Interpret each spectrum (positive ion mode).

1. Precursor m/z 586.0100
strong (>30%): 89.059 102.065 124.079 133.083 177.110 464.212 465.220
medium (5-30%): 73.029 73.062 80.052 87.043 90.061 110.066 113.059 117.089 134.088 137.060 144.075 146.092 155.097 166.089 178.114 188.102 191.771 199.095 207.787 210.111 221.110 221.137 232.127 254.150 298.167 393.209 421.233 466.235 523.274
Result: Low-mass fragments fit 113.059 C6H9O2+, 89.059 C4H9O2+, 87.043 C4H7O2+, 73.029 C3H5O2+. Possible markers: 89.059 (polyethylene glycol unit). Retention 4.9 min.

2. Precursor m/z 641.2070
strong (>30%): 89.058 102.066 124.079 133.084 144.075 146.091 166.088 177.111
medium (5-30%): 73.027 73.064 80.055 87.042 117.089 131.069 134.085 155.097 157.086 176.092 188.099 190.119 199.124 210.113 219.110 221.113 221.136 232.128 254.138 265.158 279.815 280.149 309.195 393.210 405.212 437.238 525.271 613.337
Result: Low-mass fragments fit 89.058 C4H9O2+, 87.042 C4H7O2+, 73.027 C3H5O2+. Possible markers: 89.058 (polyethylene glycol unit). Retention 4.9 min.

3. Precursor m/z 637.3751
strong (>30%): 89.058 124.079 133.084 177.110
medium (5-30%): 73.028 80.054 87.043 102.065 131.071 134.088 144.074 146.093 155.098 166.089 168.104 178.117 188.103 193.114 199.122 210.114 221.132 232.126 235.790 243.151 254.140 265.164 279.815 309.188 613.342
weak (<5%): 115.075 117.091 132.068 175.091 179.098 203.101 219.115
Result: Low-mass fragments fit 144.074 C5H10N3O2+, 89.058 C4H9O2+, 87.043 C4H7O2+, 73.028 C3H5O2+. Possible markers: 89.058 (polyethylene glycol unit). Retention 4.9 min.

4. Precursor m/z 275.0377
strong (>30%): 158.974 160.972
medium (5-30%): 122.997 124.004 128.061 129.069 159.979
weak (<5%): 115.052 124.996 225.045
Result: Best ion formula, uncertain: C16H13Cl2+. Estimated probability 0.65. Retention 5.0 min.
Peak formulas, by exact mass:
- 129.069: C10H9+
- 158.974: C7H5Cl2+
- 225.045: C15H10Cl+ (loss of CH3Cl)

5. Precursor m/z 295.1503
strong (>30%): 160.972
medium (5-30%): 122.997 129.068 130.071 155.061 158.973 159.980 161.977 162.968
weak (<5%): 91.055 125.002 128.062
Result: Best ion formula, uncertain: C14H24NaO5+. Much of the strong signal is not assigned to this ion. Retention 5.0 min.

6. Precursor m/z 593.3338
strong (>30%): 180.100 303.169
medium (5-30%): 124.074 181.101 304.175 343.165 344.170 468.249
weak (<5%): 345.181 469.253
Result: Tentatively Urobilinogen, CCC1=C(C)C(Cc2[nH]c(Cc3[nH]c(CC4NC(=O)C(C)=C4CC)c(C)c3CCC(=O)O)c(CCC(=O)O)c2C)NC1=O (C33H44N4O6, [M+H]+). Likely class: Tetrapyrroles and derivatives. Estimated probability 0.65. Retention 5.6 min.
Peak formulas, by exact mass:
- 124.074: C7H10NO+
- 180.100: C10H14NO2+
- 303.169: C17H23N2O3+
- 343.165: C24H23O2+
- 345.181: C24H25O2+
- 468.249: C31H34NO3+
Chance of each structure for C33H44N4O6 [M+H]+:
- Urobilinogen, CCC1=C(C)C(Cc2[nH]c(Cc3[nH]c(CC4NC(=O)C(C)=C4CC)c(C)c3CCC(=O)O)c(CCC(=O)O)c2C)NC1=O 0.65
- CCC1=C(C)C(Cc2[nH]c(Cc3[nH]c(CC4NC(=O)C(CC)=C4C)c(C)c3CCC(=O)O)c(CCC(=O)O)c2C)NC1=O 0.06
- not listed 0.29

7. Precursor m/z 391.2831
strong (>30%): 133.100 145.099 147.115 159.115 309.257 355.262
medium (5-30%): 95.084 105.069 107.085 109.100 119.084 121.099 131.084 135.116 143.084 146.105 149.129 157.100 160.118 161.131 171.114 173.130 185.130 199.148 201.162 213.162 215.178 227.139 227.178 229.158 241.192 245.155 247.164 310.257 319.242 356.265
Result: Tentatively 12-Ketolithocholic acid, CC(CCC(=O)O)C1CCC2C3CCC4CC(O)CCC4(C)C3CC(=O)C12C (C24H38O4, [M+H]+). Estimated probability 0.55. Retention 6.0 min.
Peak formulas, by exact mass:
- 95.084: C7H11+
- 105.069: C8H9+
- 107.085: C8H11+
- 109.100: C8H13+
- 119.084: C9H11+
- 121.099: C9H13+
- 131.084: C10H11+
- 133.100: C10H13+
- 135.116: C10H15+
- 143.084: C11H11+
- 145.099: C11H13+
- 147.115: C11H15+
- 157.100: C12H13+
- 159.115: C12H15+
- 161.131: C12H17+
- 171.114: C13H15+
- 173.130: C13H17+
- 185.130: C14H17+
- 199.148: C15H19+
- 201.162: C15H21+
- 213.162: C16H21+
- 215.178: C16H23+
- 227.178: C17H23+
- 229.158: C16H21O+
- 241.192: C18H25+
- 355.262: C24H35O2+ (loss of 2 H2O)
Chance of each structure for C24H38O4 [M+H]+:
- 12-Ketolithocholic acid, CC(CCC(=O)O)C1CCC2C3CCC4CC(O)CCC4(C)C3CC(=O)C12C 0.55
- CC(CC(O)C(=O)O)C1CCC2C3CCC4CCCCC4(C)C3CC(=O)C12C 0.05
- 7beta-Hydroxy-12-oxo-5beta-cholan-24-oic Acid, CC(CCC(=O)O)C1CCC2C3C(O)CC4CCCCC4(C)C3CC(=O)C12C 0.04
- not listed 0.36

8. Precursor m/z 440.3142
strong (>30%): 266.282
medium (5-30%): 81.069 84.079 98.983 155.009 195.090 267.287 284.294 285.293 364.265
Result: Candidate ion formulas, none certain: C21H47NO6P+ (score 0.17, explains 69%). Low-mass fragments fit 84.079 C5H10N+, 81.069 C6H9+. Retention 6.8 min.

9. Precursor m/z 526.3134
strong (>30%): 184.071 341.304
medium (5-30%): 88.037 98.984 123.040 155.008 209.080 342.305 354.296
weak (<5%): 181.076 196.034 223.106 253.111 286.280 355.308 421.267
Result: Tentatively the lipid LPS 18:0 (C24H48NO9P, [M+H]+). Estimated probability 0.55. Retention 7.3 min.
Peak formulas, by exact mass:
- 98.984: H4O4P+
- 155.008: C3H8O5P+
- 184.071: C5H15NO4P+
- 196.034: C5H11NO5P+
- 209.080: C11H13O4+
- 223.106: C9H20O4P+
- 341.304: C21H41O3+
- 354.296: C21H40NO3+
- 421.267: C21H42O6P+

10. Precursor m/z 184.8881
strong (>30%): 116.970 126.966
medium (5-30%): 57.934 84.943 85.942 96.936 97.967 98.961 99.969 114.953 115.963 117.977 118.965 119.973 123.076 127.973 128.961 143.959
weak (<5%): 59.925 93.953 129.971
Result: Likely inorganic or metal-containing ion. Estimated probability 0.80. Retention 9.0 min.

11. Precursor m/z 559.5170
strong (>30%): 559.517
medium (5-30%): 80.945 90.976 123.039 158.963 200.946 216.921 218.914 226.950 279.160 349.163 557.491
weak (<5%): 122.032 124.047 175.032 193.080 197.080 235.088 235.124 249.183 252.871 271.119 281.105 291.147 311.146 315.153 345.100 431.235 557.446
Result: Likely inorganic or metal-containing ion. This scan alone may not settle the call. Estimated probability 0.78. Retention 10.8 min.

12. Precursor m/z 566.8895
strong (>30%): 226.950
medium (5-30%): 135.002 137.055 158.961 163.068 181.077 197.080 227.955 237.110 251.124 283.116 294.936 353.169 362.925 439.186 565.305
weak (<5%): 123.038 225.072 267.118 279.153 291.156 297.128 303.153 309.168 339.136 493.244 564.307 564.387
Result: Likely inorganic or metal-containing ion. This scan alone may not settle the call. Estimated probability 0.75. Retention 10.9 min.

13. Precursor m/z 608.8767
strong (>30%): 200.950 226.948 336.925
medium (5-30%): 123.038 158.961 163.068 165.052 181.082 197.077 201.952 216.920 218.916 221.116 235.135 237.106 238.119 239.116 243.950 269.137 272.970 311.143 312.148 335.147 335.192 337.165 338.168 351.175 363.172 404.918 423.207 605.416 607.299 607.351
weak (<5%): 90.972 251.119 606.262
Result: Likely inorganic or metal-containing ion. This scan alone may not settle the call. Estimated probability 0.75. Retention 11.1 min.

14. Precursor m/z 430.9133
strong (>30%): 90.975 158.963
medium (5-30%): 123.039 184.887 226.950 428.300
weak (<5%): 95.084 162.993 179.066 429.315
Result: Likely salt cluster ion: C6H6O12Na7+. Estimated probability 0.84. Retention 11.2 min.

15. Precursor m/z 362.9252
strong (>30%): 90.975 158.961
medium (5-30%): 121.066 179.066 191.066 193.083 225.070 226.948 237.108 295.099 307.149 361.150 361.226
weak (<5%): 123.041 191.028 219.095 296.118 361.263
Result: Likely inorganic or metal-containing ion. Estimated probability 0.80. Retention 11.2 min.

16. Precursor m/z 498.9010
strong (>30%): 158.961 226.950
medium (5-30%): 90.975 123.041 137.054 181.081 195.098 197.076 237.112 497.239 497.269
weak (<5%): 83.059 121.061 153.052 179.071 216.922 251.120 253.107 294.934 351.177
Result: Likely salt cluster ion: C7H7O14Na8+. Estimated probability 0.64. Retention 11.3 min.

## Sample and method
Organism or sample type: Homo sapiens
MS platform: maXis
Preparation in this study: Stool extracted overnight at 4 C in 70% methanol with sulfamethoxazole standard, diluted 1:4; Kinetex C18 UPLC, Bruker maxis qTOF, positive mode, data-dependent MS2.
This injection: material: feces; clinical group: ulcerative colitis
Data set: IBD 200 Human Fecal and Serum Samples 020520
Keywords: human, fecal, IBD
Accession: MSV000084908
